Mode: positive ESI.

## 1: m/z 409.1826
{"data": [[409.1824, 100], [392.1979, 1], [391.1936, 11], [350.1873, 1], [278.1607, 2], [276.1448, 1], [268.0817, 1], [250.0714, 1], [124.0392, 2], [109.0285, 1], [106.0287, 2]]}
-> Best ion formula, uncertain: C16H34KO9+. This ion alone may not settle the call. It comes off at 2.5 min.

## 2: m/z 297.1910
{"data": [[279.2310, 2], [279.1224, 4], [256.2634, 5], [237.1114, 3], [219.1009, 3], [216.1232, 4], [203.0224, 4], [177.1120, 8, "C8H17O4+"], [173.0806, 3], [161.0961, 3], [149.0961, 2], [147.1014, 21, "C7H15O3+"], [133.0858, 39, "C6H13O3+"], [125.0960, 2], [111.0802, 3], [109.1010, 3], [109.0647, 4], [107.0855, 3], [107.0700, 2], [103.0753, 100, "C5H11O2+"], [99.0442, 4, "C5H7O2+"], [95.0854, 5, "C7H11+"], [95.0490, 5, "C6H7O+"], [93.0699, 2], [89.0596, 82, "C4H9O2+"], [87.0440, 10, "C4H7O2+"], [81.0699, 3], [59.0494, 91, "C3H7O+"]]}
-> [M+H]+ of C13H28O7; best candidate, uncertain: hexaethylene glycol monomethyl ether, COCCOCCOCCOCCOCCOCCO. Likely class: Organooxygen compounds. It comes off at 2.7 min.
Chance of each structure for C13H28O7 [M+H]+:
  hexaethylene glycol monomethyl ether, COCCOCCOCCOCCOCCOCCO, p=0.70
  not listed, p=0.30

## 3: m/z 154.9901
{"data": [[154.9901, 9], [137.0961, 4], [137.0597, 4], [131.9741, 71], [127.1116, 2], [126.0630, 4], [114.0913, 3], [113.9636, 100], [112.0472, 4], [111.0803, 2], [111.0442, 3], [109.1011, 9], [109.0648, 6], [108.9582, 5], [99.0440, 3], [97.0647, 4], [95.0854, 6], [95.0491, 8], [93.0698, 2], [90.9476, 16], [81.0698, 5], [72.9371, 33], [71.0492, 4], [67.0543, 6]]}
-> Reads as inorganic or metal-containing ion. It comes off at 2.6 min.

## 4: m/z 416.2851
{"data": [[416.2847, 25, "C18H42NO9+ (precursor)"], [372.2303, 9], [371.2270, 81, "C16H35O9+ loss of C2H7N"], [327.2009, 6, "C14H31O8+ loss of C4H11NO"], [283.1746, 7, "C12H27O7+"], [239.1487, 2], [221.1382, 6, "C10H21O5+"], [177.1120, 35, "C8H17O4+"], [134.0891, 3], [133.0858, 88, "C6H13O3+"], [131.0703, 3], [107.0702, 3], [103.0389, 7, "C4H7O3+"], [90.0630, 3], [89.0596, 100, "C4H9O2+"], [87.0441, 5, "C4H7O2+"]]}
-> C18H42NO9+; most likely C18H38O9 as [M+NH4]+. No structure assigned. Likely class: Organooxygen compounds. It comes off at 2.6 min.
Chance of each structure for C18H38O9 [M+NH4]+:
  3,6,9,12,15,18,21,24-octaoxahexacosan-1-ol, CCOCCOCCOCCOCCOCCOCCOCCOCCO, p=0.41
  not listed, p=0.59

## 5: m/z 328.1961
{"data": [[311.1696, 15, "C13H27O8+ loss of NH3"], [283.1750, 45, "C12H27O7+ loss of CH3NO"], [269.1365, 5], [251.1265, 4], [211.0758, 7], [205.1069, 4], [195.1227, 4, "C8H19O5+"], [177.1120, 18, "C8H17O4+ from *CCOCCOCCOCCO"], [169.1335, 4], [136.0758, 5], [134.0892, 4], [133.0859, 58, "C6H13O3+ from *CCOCCOCCO"], [125.0597, 4], [118.0862, 14], [109.0646, 5, "C7H9O+"], [107.0703, 4], [103.0753, 10, "C5H11O2+"], [103.0389, 13, "C4H7O3+"], [99.0440, 6, "C5H7O2+"], [95.0492, 4, "C6H7O+"], [93.0699, 4], [90.0630, 4], [89.0596, 100, "C4H9O2+ from *CCOCCO"], [87.0439, 6, "C4H7O2+"], [73.0284, 39, "C3H5O2+"], [71.0491, 3], [70.0652, 8], [59.0494, 6, "C3H7O+"]]}
-> [M+NH4]+ of C13H26O8, probably O=COCCOCCOCCOCCOCCOCCO. Likely class: Carboxylic acids and derivatives. It comes off at 2.6 min.
Chance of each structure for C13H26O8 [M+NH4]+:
  O=COCCOCCOCCOCCOCCOCCO, p=0.72
  not listed, p=0.28

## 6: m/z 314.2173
{"data": [[298.1932, 5], [297.1903, 69, "C13H29O7+ loss of NH3"], [268.0961, 2], [253.1648, 3], [245.0105, 4], [218.9948, 5], [209.1379, 3], [191.1275, 2], [177.1120, 14], [149.0596, 20, "C9H9O2+"], [149.0234, 2], [147.1014, 32, "C7H15O3+ from *CCOCCOCCOC"], [133.0858, 50, "C6H13O3+"], [114.0912, 3], [107.0702, 2], [105.0333, 3], [104.0785, 3], [103.0753, 100, "C5H11O2+ from *CCOCCOC"], [99.0441, 2], [92.0574, 3], [91.0542, 7, "C7H7+"], [89.0596, 72, "C4H9O2+"], [87.0440, 2], [59.0494, 63, "C3H7O+"]]}
-> [M+NH4]+ of C13H28O7, probably hexaethylene glycol monomethyl ether, COCCOCCOCCOCCOCCOCCO. Likely class: Organooxygen compounds. It comes off at 2.6 min.
Chance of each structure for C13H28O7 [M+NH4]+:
  hexaethylene glycol monomethyl ether, COCCOCCOCCOCCOCCOCCO, p=0.78
  not listed, p=0.22

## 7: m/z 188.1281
{"data": [[171.1200, 6], [171.1013, 3], [170.1174, 100, "C9H16NO2+ loss of H2O"], [166.0285, 2], [165.9817, 4], [153.0908, 17, "C9H13O2+ loss of H2O + NH3"], [152.1067, 5, "C9H14NO+ loss of 2 H2O"], [142.1225, 17, "C8H16NO+ loss of CH2O2"], [135.0803, 19, "C9H11O+ loss of 2 H2O + NH3"], [125.0960, 25, "C8H13O+ loss of CH5NO2"], [124.1120, 8, "C8H14N+ loss of CH2O2 + H2O"], [123.0803, 6, "C8H11O+ loss of CH7NO2"], [109.1011, 3], [107.0854, 19, "C8H11+ loss of CH7NO3"], [97.1011, 15, "C7H13+ loss of C2H5NO3"], [95.0854, 2], [93.0698, 3], [88.0215, 2], [87.0441, 2], [83.0855, 8, "C6H11+"], [81.0698, 4, "C6H9+"], [79.0542, 4], [67.0543, 4], [55.0545, 3]]}
-> [M+H]+ of C9H17NO3; best candidate, uncertain: 9-amino-9-oxononanoic acid, NC(=O)CCCCCCCC(=O)O. Likely class: Fatty Acyls. It comes off at 2.6 min.
Chance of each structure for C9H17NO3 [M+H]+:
  9-amino-9-oxononanoic acid, NC(=O)CCCCCCCC(=O)O, p=0.51
  8-amino-7-oxononanoic acid, CC(N)C(=O)CCCCCC(=O)O, p=0.07
  8-amino-2-methyl-8-oxooctanoic acid, CC(CCCCCC(N)=O)C(=O)O, p=0.05
  not listed, p=0.37

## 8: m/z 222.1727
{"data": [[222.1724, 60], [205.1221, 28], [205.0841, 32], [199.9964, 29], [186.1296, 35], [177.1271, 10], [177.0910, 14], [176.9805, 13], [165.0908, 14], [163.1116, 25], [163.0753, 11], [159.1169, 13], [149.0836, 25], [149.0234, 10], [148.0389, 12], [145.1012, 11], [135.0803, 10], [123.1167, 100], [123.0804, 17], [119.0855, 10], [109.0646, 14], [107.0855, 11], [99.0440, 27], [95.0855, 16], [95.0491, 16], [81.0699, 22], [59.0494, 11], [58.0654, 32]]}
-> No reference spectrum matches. No formula scored well. By mass alone: 163.1116 C11H15O+, 58.0654 C3H8N+. It comes off at 2.5 min.

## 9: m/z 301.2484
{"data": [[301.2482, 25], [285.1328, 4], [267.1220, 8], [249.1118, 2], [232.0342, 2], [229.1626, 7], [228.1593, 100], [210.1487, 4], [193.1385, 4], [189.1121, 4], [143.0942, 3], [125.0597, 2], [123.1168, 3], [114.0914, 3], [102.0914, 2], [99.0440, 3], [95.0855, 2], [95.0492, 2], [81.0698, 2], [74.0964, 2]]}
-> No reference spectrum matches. Tentative formulas, best first: C16H33N2O3+ (score 0.14, explains 62%). It comes off at 2.5 min.

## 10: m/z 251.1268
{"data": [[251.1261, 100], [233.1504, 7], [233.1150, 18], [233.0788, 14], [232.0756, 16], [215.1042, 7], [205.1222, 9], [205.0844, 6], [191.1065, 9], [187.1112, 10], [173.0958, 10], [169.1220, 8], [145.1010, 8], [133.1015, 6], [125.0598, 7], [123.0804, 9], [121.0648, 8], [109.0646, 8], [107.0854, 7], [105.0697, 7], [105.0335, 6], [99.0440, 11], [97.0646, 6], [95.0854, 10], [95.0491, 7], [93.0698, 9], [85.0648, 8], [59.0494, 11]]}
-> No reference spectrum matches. No formula scored well. Precursor loses H2O to 233.1150, CH2O2 to 205.1222, C2H4O2 to 191.1065, CH2O2 + H2O to 187.1112. By mass alone: 169.1220 C10H17O2+, 145.1010 C11H13+, 133.1015 C10H13+, 125.0598 C7H9O2+, 123.0804 C8H11O+, 121.0648 C8H9O+, 109.0646 C7H9O+, 107.0854 C8H11+, 105.0697 C8H9+, 99.0440 C5H7O2+, 97.0646 C6H9O+, 95.0854 C7H11+, 95.0491 C6H7O+, 93.0698 C7H9+, 85.0648 C5H9O+, 59.0494 C3H7O+. It comes off at 2.6 min.

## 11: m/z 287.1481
{"data": [[287.1475, 7, "C14H23O6+ (precursor)"], [269.1483, 3], [251.1266, 4], [213.1119, 26, "C11H17O4+ loss of C3H6O2"], [211.0959, 5, "C11H15O4+ loss of C3H8O2"], [195.1014, 22, "C11H15O3+ loss of C3H8O3"], [193.0863, 4], [172.0604, 10], [168.0734, 3], [167.0701, 48, "C9H11O3+"], [163.0753, 27], [149.0962, 4, "C10H13O+"], [135.0804, 6, "C9H11O+"], [125.0596, 4, "C7H9O2+"], [114.0913, 12], [114.0644, 4], [113.0596, 100, "C6H9O2+"], [107.0491, 11, "C7H7O+"], [101.0597, 4], [99.0441, 9, "C5H7O2+"], [95.0855, 3], [95.0492, 3], [85.0396, 6], [85.0284, 4], [81.0700, 3], [71.0492, 3], [70.0651, 4], [69.0335, 6, "C4H5O+"]]}
-> C14H23O6+; most likely C14H22O6 as [M+H]+. No structure assigned. A better scan would help confirm this. It comes off at 2.6 min.
Chance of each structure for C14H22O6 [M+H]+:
  C=C(C)C(=O)OCCOCCOCCOC(=O)C(=C)C, p=0.47
  not listed, p=0.53

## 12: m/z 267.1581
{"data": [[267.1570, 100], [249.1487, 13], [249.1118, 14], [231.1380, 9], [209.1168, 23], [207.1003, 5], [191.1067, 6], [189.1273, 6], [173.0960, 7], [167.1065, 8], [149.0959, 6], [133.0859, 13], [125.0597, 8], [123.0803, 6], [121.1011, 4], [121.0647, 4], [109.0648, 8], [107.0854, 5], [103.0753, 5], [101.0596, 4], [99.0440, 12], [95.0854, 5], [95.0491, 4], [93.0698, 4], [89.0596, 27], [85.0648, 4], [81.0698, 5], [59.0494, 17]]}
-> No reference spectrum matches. Tentative formulas, best first: C15H23O4+ (score 0.85, explains 90%). If C15H23O4+: main product ions: 249.1487 C15H21O3+, 231.1380 C15H19O2+, 209.1168 C12H17O3+, 191.1067 C12H15O2+, 189.1273 C13H17O+, 173.0960 C12H13O+, 167.1065 C10H15O2+, 149.0959 C10H13O+, 125.0597 C7H9O2+, 123.0803 C8H11O+, 121.1011 C9H13+, 121.0647 C8H9O+, 109.0648 C7H9O+, 107.0854 C8H11+, 103.0753 C5H11O2+, 101.0596 C5H9O2+, 99.0440 C5H7O2+, 95.0854 C7H11+, 95.0491 C6H7O+, 93.0698 C7H9+, 85.0648 C5H9O+, 81.0698 C6H9+, 59.0494 C3H7O+. Precursor loses H2O to 249.1487, 2 H2O to 231.1380, C6H10O4 to 121.1011. It comes off at 2.6 min.

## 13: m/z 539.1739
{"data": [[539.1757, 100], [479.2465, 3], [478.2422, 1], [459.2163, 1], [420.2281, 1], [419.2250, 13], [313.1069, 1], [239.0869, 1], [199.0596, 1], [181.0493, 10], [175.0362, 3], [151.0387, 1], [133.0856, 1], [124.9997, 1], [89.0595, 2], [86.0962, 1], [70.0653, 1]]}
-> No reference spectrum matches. No formula scored well. By mass alone: 133.0856 C6H13O3+, 89.0595 C4H9O2+, 70.0653 C4H8N+. It comes off at 2.6 min.

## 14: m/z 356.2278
{"data": [[340.2589, 16], [338.2429, 28], [337.1631, 13], [322.2493, 10], [311.1700, 13, "C13H27O8+ loss of C2H7N"], [283.1761, 33], [252.1964, 17], [252.1593, 10, "C14H22NO3+"], [227.1760, 10], [208.1332, 14, "C12H18NO2+"], [177.1125, 10, "C8H17O4+"], [145.0494, 39, "C6H9O4+"], [135.0805, 10, "C9H11O+"], [133.0857, 31, "C6H13O3+"], [123.0800, 11, "C8H11O+"], [123.0436, 11, "C7H7O2+"], [114.0913, 100], [109.0648, 10, "C7H9O+"], [103.0388, 13, "C4H7O3+"], [101.0597, 36, "C5H9O2+"], [99.0439, 23, "C5H7O2+"], [95.0855, 12, "C7H11+"], [95.0490, 16, "C6H7O+"], [89.0597, 46, "C4H9O2+"], [87.0440, 14, "C4H7O2+"], [86.0964, 11], [73.0284, 19, "C3H5O2+"], [70.0652, 12]]}
-> Best ion formula, uncertain: C15H34NO8+. A better scan would help confirm this. It comes off at 2.6 min.

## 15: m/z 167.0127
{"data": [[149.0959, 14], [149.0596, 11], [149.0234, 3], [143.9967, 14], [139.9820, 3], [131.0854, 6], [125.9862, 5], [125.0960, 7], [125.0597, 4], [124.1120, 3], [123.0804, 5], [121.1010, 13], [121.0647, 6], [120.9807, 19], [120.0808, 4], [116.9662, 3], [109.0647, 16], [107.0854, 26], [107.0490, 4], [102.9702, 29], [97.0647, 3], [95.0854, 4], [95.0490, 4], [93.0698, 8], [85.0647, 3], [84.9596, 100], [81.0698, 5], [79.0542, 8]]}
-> Likely calcium adduct ion: CaC5H7N2O2+. It comes off at 2.7 min.

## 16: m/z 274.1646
{"data": [[274.1651, 28, "C13H24NO5+ (precursor)"], [255.1704, 48], [239.1267, 43, "C13H19O4+ loss of H2O + NH3"], [222.0827, 39], [221.1165, 29, "C13H17O3+ loss of 2 H2O + NH3"], [211.0618, 31], [202.0862, 39], [165.0907, 27, "C10H13O2+"], [160.0603, 92, "C6H10NO4+"], [159.0924, 30], [158.9964, 25], [153.0908, 28, "C9H13O2+"], [142.0498, 51], [129.0545, 43, "C6H9O3+"], [123.0804, 30, "C8H11O+"], [114.0913, 60], [114.0549, 52], [111.0440, 45, "C6H7O2+"], [109.0646, 29, "C7H9O+"], [101.0596, 37, "C5H9O2+"], [99.0441, 34, "C5H7O2+"], [97.0649, 31, "C6H9O+"], [95.0855, 33, "C7H11+"], [95.0489, 28, "C6H7O+"], [93.0699, 26, "C7H9+"], [88.0392, 100], [81.0700, 27, "C6H9+"], [60.0558, 56]]}
-> Best ion formula, uncertain: C13H24NO5+. It comes off at 2.6 min.

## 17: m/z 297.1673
{"data": [[297.1668, 100, "C14H26NaO5+ (precursor)"], [279.2316, 4], [279.1236, 5], [256.2632, 5], [237.1136, 5], [219.1014, 5], [203.0226, 3], [194.1155, 3], [173.0807, 3, "C8H13O4+"], [161.0958, 3, "C11H13O+"], [149.0961, 3, "C10H13O+"], [147.1017, 3, "C7H15O3+"], [133.0859, 7, "C6H13O3+"], [121.1012, 2, "C9H13+"], [109.1012, 3, "C8H13+"], [109.0647, 4, "C7H9O+"], [107.0855, 3, "C8H11+"], [103.0753, 14, "C5H11O2+"], [99.0440, 5, "C5H7O2+"], [97.0648, 3, "C6H9O+"], [95.0855, 4, "C7H11+"], [95.0491, 4, "C6H7O+"], [93.0698, 3, "C7H9+"], [89.0596, 13, "C4H9O2+"], [87.0440, 3, "C4H7O2+"], [81.0699, 4, "C6H9+"], [59.0494, 14, "C3H7O+"], [57.0701, 3, "C4H9+"]]}
-> C14H26NaO5+; most likely C14H26O5 as [M+Na]+. No structure assigned. A better scan would help confirm this. It comes off at 2.7 min.

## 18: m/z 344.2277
{"data": [[327.2007, 47, "C14H31O8+ loss of NH3"], [299.1162, 8], [298.1945, 6], [281.1062, 6], [193.0499, 11], [183.1018, 5, "C10H15O3+"], [182.0526, 16], [181.0496, 17], [177.1120, 19, "C8H17O4+ from *CCOCCOCCOCCO"], [175.0970, 10, "C8H15O4+"], [165.0542, 5, "C9H9O3+"], [163.0752, 24, "C10H11O2+"], [137.0597, 10, "C8H9O2+"], [133.0859, 61, "C6H13O3+ from *CCOCCOCCO"], [125.0959, 5, "C8H13O+"], [125.0595, 6, "C7H9O2+"], [123.0804, 8, "C8H11O+"], [123.0440, 9, "C7H7O2+"], [114.0913, 19], [105.0336, 15, "C7H5O+"], [103.0753, 5, "C5H11O2+"], [101.0598, 7, "C5H9O2+"], [99.0441, 8, "C5H7O2+"], [95.0491, 8, "C6H7O+"], [89.0596, 100, "C4H9O2+ from *CCOCCO"], [87.0440, 41, "C4H7O2+"], [86.0964, 7], [70.0653, 7]]}
-> [M+NH4]+ of C14H30O8, probably heptaethylene glycol, OCCOCCOCCOCCOCCOCCOCCO. It comes off at 2.5 min.
Chance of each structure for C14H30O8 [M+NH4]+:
  heptaethylene glycol, OCCOCCOCCOCCOCCOCCOCCO, p=0.84
  not listed, p=0.16

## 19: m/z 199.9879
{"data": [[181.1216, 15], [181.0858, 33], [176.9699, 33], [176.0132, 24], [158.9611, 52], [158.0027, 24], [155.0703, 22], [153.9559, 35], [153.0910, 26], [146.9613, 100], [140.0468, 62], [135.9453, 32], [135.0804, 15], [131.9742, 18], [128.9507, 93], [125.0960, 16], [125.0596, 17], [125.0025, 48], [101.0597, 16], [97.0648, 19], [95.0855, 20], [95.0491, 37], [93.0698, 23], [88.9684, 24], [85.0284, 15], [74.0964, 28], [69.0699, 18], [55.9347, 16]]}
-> Likely iron adduct ion: FeC5H8N2O3+. It comes off at 2.6 min.

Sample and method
MS platform: Q Exactive
Preparation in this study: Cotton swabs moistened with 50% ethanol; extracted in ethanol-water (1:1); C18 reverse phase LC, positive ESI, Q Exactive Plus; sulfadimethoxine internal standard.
Method: C18 positive ESI Q Exactive Plus
Run type: pooled QC
Dataset: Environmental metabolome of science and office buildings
Keywords: built environment
